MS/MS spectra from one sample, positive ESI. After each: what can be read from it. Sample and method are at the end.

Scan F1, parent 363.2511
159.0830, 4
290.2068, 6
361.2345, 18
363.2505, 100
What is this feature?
Tentative composition C20H36NaO4+. Eluted at 5.6 min.

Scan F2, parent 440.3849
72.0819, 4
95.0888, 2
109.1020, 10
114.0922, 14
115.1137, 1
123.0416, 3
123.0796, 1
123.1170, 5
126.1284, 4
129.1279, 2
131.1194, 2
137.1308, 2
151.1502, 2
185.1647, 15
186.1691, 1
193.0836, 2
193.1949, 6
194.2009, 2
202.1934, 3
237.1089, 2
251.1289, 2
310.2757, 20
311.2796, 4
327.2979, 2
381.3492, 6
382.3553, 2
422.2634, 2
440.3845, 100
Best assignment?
Tentative composition C25H50N3O3+. Eluted at 4.6 min.
Fragment ions: 72.0819 C4H10N+ | 109.1020 C8H13+ | 114.0922 C6H12NO+ | 123.1170 C9H15+ | 126.1284 C8H16N+ | 129.1279 C8H17O+ | 185.1647 C10H21N2O+ | 193.1949 C14H25+ | 310.2757 C19H36NO2+ loss of C6H14N2O | 381.3492 C23H45N2O2+ loss of C2H5NO | 440.3845 C25H50N3O3+ (precursor)

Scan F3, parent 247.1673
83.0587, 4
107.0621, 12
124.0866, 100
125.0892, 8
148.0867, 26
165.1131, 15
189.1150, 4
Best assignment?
Tentative composition C12H19N6+. Eluted at 8.8 min.
Fragment ions: 124.0866 C6H10N3+ loss of C6H9N3 | 148.0867 C8H10N3+ loss of C4H9N3 | 165.1131 C8H13N4+ loss of C4H6N2

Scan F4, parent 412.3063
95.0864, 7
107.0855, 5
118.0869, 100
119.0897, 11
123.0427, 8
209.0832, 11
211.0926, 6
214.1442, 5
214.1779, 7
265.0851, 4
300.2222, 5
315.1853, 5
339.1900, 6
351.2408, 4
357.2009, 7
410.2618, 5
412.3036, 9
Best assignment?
Tentative composition C23H42NO5+. Class: Carboxylic acids and derivatives. Eluted at 4.9 min.
Fragment ions: 95.0864 C7H11+ | 107.0855 C8H11+ | 118.0869 C5H12NO2+ | 214.1442 C11H20NO3+ loss of C12H22O2 | 412.3036 C23H42NO5+ (precursor)

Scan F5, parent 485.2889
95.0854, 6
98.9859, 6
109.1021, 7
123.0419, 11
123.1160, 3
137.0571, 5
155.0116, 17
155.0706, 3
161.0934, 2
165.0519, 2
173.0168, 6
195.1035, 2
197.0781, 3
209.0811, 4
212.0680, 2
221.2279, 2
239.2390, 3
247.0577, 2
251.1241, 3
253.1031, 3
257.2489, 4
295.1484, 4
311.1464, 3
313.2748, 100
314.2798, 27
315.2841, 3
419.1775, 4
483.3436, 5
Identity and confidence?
A weak lead: LPG 16:0, C22H45O9P, [M+H]+. Eluted at 6.7 min.
Fragment ions: 95.0854 C7H11+ | 109.1021 C8H13+ | 155.0116 C3H8O5P+ | 209.0811 C11H13O4+ | 313.2748 C19H37O3+ loss of C3H9O6P

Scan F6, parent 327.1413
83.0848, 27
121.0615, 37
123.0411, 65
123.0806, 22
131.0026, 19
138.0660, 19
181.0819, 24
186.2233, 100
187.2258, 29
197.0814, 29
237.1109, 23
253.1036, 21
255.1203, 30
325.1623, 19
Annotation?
Small ions: 138.0660 C6H8N3O+, 83.0848 C6H11+. Eluted at 7.5 min.

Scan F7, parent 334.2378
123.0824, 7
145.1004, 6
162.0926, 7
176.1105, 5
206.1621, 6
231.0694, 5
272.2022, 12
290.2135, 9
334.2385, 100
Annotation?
C20H32NO3+; most likely C20H31NO3 as [M+H]+. No structure assigned. Eluted at 4.3 min.

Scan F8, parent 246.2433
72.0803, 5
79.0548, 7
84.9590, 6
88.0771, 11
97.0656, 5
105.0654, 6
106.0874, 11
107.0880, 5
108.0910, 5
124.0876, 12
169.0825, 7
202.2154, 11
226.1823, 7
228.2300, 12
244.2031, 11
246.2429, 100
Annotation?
Tentative composition C14H32NO2+. Eluted at 4.6 min.

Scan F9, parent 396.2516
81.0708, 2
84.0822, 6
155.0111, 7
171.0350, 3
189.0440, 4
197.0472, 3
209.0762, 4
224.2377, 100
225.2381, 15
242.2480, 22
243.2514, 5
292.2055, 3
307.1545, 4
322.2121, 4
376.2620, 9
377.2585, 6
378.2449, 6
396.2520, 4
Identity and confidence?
Tentative composition C18H39NO6P+. A better scan would help confirm this. Eluted at 5.6 min.
Fragment ions: 155.0111 C3H8O5P+ | 224.2377 C15H30N+ loss of C3H9O6P | 242.2480 C15H32NO+ loss of C3H7O5P | 396.2520 C18H39NO6P+ (precursor)

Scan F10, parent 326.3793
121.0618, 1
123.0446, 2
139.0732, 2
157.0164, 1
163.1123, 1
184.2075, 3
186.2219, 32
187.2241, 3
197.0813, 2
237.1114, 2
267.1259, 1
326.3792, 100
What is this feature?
C22H48N+; most likely C22H48N as [M]+. No structure assigned. Class: Organonitrogen compounds. A better scan would help confirm this. Eluted at 7.4 min.
Fragment ions: 184.2075 C12H26N+ loss of C10H22 | 186.2219 C12H28N+ loss of C10H20 | 326.3792 C22H48N+ (precursor)
Chance of each structure for C22H48N [M]+: Didecyl-dimethylammonium, CCCCCCCCCC[N+](C)(C)CCCCCCCCCC: 0.30 | other: 0.70

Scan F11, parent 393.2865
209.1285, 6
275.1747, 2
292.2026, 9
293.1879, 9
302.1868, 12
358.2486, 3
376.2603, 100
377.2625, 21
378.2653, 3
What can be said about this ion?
Tentatively CC(C)(C)C(=O)Nc1cc(NC(=O)C(C)(C)C)cc(NC(=O)C(C)(C)C)c1 (C21H33N3O3, [M+NH4]+). Class: Benzene and substituted derivatives. Eluted at 5.5 min.
Fragment ions: 209.1285 C11H17N2O2+ loss of C10H20N2O | 292.2026 C16H26N3O2+ loss of C5H11NO | 293.1879 C16H25N2O3+ loss of C5H12N2 | 302.1868 C19H26O3+• | 376.2603 C21H34N3O3+ loss of NH3
Chance of each structure for C21H33N3O3 [M+NH4]+: CC(C)(C)C(=O)Nc1cc(NC(=O)C(C)(C)C)cc(NC(=O)C(C)(C)C)c1: 0.67 | N-[3,5-bis(2-methylbutanoylamino)phenyl]-2-methylbutanamide, CCC(C)C(=O)Nc1cc(NC(=O)C(C)CC)cc(NC(=O)C(C)CC)c1: 0.05 | other: 0.28

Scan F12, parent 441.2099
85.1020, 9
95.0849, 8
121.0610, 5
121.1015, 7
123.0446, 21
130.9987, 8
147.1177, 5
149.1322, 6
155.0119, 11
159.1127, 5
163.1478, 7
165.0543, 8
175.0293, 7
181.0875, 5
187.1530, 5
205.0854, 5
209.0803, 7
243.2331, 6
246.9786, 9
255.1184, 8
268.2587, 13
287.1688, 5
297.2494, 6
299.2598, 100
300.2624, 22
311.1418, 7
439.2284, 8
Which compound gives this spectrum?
Small ions: 149.1322 C11H17+, 121.1015 C9H13+, 85.1020 C6H13+. Eluted at 6.0 min.

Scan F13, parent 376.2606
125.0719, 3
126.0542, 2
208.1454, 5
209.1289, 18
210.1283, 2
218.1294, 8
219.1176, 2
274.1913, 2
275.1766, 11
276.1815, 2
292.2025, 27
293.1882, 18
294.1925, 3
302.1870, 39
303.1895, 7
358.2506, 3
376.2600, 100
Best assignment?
[M+H]+ of C21H33N3O3, probably CC(C)(C)C(=O)Nc1cc(NC(=O)C(C)(C)C)cc(NC(=O)C(C)(C)C)c1. Class: Benzene and substituted derivatives. Eluted at 5.5 min.
Fragment ions: 125.0719 C6H9N2O+ | 208.1454 C11H18N3O+ loss of C10H16O2 | 209.1289 C11H17N2O2+ loss of C10H17NO | 218.1294 C12H16N3O+ loss of C9H18O2 | 274.1913 C16H24N3O+ loss of C5H10O2 | 275.1766 C16H23N2O2+ (*c1cc(NC(=O)C(C)(C)C)cc(NC(=O)C(C)(C)C)c1) | 292.2025 C16H26N3O2+ (*Nc1cc(NC(=O)C(C)(C)C)cc(NC(=O)C(C)(C)C)c1) | 293.1882 C16H25N2O3+ loss of C5H9N | 302.1870 C17H24N3O2+ loss of C4H10O | 358.2506 C21H32N3O2+ loss of H2O | 376.2600 C21H34N3O3+ (precursor)
Chance of each structure for C21H33N3O3 [M+H]+: CC(C)(C)C(=O)Nc1cc(NC(=O)C(C)(C)C)cc(NC(=O)C(C)(C)C)c1: 0.70 | other: 0.30

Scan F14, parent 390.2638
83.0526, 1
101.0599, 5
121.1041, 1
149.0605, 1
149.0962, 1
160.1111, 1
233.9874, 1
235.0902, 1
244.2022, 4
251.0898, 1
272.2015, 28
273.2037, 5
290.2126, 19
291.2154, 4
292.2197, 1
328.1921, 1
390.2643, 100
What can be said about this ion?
C23H36NO4+; most likely C23H35NO4 as [M+H]+. No structure assigned. Eluted at 4.5 min.
Fragment ions: 101.0599 C5H9O2+ | 149.0605 C9H9O2+ | 149.0962 C10H13O+ | 272.2015 C18H26NO+ loss of C5H10O3 | 290.2126 C18H28NO2+ loss of C5H8O2 | 328.1921 C20H26NO3+ loss of C3H10O | 390.2643 C23H36NO4+ (precursor)

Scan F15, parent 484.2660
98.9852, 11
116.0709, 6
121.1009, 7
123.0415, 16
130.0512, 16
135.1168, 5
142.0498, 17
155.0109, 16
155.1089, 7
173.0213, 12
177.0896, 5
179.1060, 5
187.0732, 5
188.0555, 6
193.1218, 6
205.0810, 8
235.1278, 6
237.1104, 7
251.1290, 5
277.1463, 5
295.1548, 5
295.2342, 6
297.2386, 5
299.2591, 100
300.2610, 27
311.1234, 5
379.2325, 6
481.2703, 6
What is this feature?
A weak lead: LPS 15:0, C21H42NO9P, [M+H]+. Eluted at 6.0 min.
Fragment ions: 98.9852 H4O4P+ | 116.0709 C5H10NO2+ | 121.1009 C9H13+ | 130.0512 C5H8NO3+ | 135.1168 C10H15+ | 142.0498 C6H8NO3+ | 155.0109 C3H8O5P+ | 173.0213 C3H10O6P+ | 179.1060 C11H15O2+ | 187.0732 C5H16O5P+ | 188.0555 C7H10NO5+ | 193.1218 C12H17O2+ | 251.1290 C14H19O4+ | 299.2591 C18H35O3+ loss of C3H8NO6P

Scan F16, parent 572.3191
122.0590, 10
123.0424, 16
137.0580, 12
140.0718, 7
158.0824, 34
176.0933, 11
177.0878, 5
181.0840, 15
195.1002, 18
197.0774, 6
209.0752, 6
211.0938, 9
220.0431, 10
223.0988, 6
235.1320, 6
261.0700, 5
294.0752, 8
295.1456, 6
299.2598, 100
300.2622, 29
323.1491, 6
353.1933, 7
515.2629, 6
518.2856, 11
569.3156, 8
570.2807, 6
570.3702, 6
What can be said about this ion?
Precursor loses 3 H2O to 518.2856. Small ions: 158.0824 C7H12NO3+, 140.0718 C7H10NO2+. Eluted at 6.0 min.

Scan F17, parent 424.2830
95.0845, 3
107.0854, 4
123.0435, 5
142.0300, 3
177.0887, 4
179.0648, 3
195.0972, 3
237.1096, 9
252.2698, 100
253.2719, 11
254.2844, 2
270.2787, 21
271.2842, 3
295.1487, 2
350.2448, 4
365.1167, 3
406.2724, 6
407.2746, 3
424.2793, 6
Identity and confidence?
C20H43NO6P+; most likely C20H42NO6P as [M+H]+. No structure assigned. Class: Glycerophospholipids. Eluted at 6.2 min.
Fragment ions: 107.0854 C8H11+ | 252.2698 C17H34N+ loss of C3H9O6P | 270.2787 C17H36NO+ loss of C3H7O5P | 406.2724 C20H41NO5P+ loss of H2O | 424.2793 C20H43NO6P+ (precursor)

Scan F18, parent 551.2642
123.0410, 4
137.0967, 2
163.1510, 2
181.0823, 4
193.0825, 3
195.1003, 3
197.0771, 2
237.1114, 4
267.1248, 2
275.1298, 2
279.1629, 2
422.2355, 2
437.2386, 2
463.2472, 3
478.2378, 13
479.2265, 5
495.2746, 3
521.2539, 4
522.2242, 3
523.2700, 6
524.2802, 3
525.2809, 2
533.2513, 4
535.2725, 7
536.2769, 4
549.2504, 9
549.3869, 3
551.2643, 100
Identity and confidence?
Tentative composition C33H35N4O4+. A better scan would help confirm this. Eluted at 7.7 min.
Fragment ions: 137.0967 C9H13O+ | 195.1003 C9H13N3O2+• | 267.1248 C15H15N4O+ | 437.2386 C30H31NO2+• | 478.2378 C32H32NO3+ loss of CH3N3O | 479.2265 C33H27N4+ loss of H8O4 | 495.2746 C31H35N4O2+ loss of C2O2 | 521.2539 C32H33N4O3+ loss of CH2O | 522.2242 C31H30N4O4+• | 523.2700 C32H35N4O3+ loss of CO | 551.2643 C33H35N4O4+ (precursor)

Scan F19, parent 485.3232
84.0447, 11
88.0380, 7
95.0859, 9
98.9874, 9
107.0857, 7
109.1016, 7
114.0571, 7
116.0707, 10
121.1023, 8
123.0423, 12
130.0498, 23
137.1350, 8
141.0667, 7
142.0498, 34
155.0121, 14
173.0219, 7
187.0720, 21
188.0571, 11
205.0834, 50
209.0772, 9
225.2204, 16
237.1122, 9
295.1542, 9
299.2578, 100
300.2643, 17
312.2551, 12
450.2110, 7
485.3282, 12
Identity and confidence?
C25H45N2O7+; most likely C25H44N2O7 as [M+H]+. No structure assigned. Class: Carboxylic acids and derivatives. A better scan would help confirm this. Eluted at 6.0 min.
Fragment ions: 84.0447 C4H6NO+ | 95.0859 C7H11+ | 107.0857 C8H11+ | 109.1016 C8H13+ | 116.0707 C5H10NO2+ | 121.1023 C9H13+ | 130.0498 C5H8NO3+ | 141.0667 C6H9N2O2+ | 142.0498 C6H8NO3+ | 187.0720 C7H11N2O4+ | 188.0571 C7H10NO5+ | 205.0834 C7H13N2O5+ | 209.0772 C6H13N2O6+ | 295.1542 C16H23O5+ loss of C9H22N2O2 | 299.2578 C18H35O3+ loss of C7H10N2O4 | 312.2551 C18H34NO3+ loss of C7H11NO4 | 485.3282 C25H45N2O7+ (precursor)

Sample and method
Organism or sample type: Rhinoceros unicornis
Instrument: maXis
Study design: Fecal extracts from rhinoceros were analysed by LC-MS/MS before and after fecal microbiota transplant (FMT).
Sample metadata: extract: methanol; material: feces; method: maXis C18 UHPLC positive
Study: SD Zoo - Rhino FMT - Maxis
